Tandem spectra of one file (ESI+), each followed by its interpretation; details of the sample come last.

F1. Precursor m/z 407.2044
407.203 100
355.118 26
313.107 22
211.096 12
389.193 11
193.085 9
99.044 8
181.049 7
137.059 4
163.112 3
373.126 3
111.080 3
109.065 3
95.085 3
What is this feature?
Ion formula probably C20H32NaO7+. A better scan would help confirm this. (p = 0.72). It comes off at 213 s.

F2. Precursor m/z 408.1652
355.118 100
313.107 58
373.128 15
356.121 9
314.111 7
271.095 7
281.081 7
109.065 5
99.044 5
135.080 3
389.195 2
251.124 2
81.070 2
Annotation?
[M+NH4]+ of C20H22O8; best candidate, uncertain: COc1cc(CCC(=O)O)cc(-c2cc(CCC(=O)O)cc(OC)c2O)c1O. Class: Phenylpropanoic acids. (p = 0.61). It comes off at 215 s.
Possible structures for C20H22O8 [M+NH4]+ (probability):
- COc1cc(CCC(=O)O)cc(-c2cc(CCC(=O)O)cc(OC)c2O)c1O: 61%
- none of these: 39%

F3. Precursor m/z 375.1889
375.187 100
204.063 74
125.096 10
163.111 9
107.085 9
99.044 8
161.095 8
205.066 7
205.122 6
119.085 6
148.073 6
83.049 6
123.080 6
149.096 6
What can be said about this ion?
Ion formula probably C18H28N2NaO5+. This ion alone may not settle the call. (p = 0.62). It comes off at 219 s.

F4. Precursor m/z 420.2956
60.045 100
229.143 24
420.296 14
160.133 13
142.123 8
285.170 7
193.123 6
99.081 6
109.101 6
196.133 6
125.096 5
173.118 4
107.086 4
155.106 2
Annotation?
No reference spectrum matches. Formula candidates: C21H42NO7+ (90% of fragment height). Top candidate: [M+H]+ of C21H41NO7. By mass alone: 160.133 C8H18NO2+, 142.123 C8H16NO+, 60.045 C2H6NO+. It comes off at 216 s.

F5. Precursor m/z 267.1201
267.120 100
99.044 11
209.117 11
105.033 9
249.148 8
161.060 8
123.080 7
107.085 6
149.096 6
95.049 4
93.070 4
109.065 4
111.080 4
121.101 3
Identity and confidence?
Ion formula probably C12H20NaO5+. (p = 0.56). It comes off at 212 s.

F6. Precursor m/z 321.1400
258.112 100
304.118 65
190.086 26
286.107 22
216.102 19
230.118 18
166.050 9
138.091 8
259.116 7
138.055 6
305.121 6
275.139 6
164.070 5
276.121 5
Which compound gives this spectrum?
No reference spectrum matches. Formula: undetermined. By mass alone: 138.055 C7H8NO2+. It comes off at 214 s.

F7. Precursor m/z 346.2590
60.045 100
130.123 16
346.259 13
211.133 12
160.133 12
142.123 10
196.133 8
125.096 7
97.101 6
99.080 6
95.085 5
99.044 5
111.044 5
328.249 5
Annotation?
Likely formula C18H35NO5 ([M+H]+, ion C18H36NO5+). A better scan would help confirm this. (p = 0.71). It comes off at 218 s.

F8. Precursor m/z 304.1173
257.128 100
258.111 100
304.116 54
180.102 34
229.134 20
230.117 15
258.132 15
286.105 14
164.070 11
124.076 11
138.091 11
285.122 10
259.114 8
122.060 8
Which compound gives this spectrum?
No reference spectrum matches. Formula: undetermined. Losses from the precursor: CH2O2 to 258.111, C2H2O3 to 230.117. By mass alone: 138.091 C8H12NO+, 124.076 C7H10NO+, 122.060 C7H8NO+. It comes off at 212 s.

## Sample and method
Species: Homo sapiens
Instrument: Q Exactive
Sample: treatment: sleep restriction/sleep loss; material: stool; extract: ethanol-water (9:1); method: C18 reverse phase, positive mode, Q Exactive; time: visit 2
Data set: ONR Primary - Stool
Accession: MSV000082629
